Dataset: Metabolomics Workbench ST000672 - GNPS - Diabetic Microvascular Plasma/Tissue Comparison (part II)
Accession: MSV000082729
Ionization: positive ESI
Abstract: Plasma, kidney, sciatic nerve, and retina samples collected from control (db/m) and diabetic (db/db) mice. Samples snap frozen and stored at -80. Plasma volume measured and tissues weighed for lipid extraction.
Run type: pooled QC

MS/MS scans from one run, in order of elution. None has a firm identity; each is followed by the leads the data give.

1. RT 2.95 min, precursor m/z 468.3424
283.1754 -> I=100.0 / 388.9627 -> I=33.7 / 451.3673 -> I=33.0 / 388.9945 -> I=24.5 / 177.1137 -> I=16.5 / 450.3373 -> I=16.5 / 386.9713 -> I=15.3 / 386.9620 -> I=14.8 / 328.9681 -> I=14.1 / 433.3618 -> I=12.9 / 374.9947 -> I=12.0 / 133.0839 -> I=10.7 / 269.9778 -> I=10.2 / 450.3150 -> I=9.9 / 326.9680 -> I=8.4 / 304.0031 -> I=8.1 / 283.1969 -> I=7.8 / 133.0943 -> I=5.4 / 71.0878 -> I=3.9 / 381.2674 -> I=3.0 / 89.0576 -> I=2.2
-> Ion formula probably C23H51NO6P+. This scan alone may not settle the call.

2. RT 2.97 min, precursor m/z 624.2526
624.2556 -> I=100.0 "precursor" / 88.1129 -> I=66.0 "C5H14N+" / 431.3870 -> I=54.1 / 165.0939 -> I=12.5 / 564.1923 -> I=8.4 "C23H34NO15+" / 402.9663 -> I=7.1 / 88.0769 -> I=6.9 "C4H10NO+" / 386.9872 -> I=6.1 / 607.4108 -> I=4.4 / 459.0804 -> I=3.8 / 446.9800 -> I=3.8 / 386.9589 -> I=3.5 / 562.3122 -> I=3.2 / 547.1307 -> I=3.1 / 495.2309 -> I=3.0 / 400.9904 -> I=2.7 / 269.9720 -> I=2.2 / 165.0835 -> I=1.7 / 369.1306 -> I=1.7 / 100.1094 -> I=1.3
-> Ion formula probably C26H42NO16+. This scan alone may not settle the call. Confidence 0.75.

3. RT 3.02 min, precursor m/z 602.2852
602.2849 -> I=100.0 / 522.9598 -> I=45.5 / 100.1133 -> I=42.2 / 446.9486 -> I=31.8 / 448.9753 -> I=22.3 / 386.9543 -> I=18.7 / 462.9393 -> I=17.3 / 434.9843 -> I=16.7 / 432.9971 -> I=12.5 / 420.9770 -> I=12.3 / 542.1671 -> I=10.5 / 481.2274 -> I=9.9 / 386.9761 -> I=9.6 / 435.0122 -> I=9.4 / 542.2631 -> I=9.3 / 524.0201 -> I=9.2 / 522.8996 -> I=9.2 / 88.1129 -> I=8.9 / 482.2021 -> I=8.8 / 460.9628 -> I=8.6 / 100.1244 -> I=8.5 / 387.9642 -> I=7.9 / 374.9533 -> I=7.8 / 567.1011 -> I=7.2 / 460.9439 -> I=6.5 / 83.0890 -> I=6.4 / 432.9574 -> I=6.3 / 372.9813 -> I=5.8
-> Losses from the precursor: C2H4O2 to 542.2631. Low-mass fragments fit 100.1133 C6H14N+, 88.1129 C5H14N+. Formula: undetermined. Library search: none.
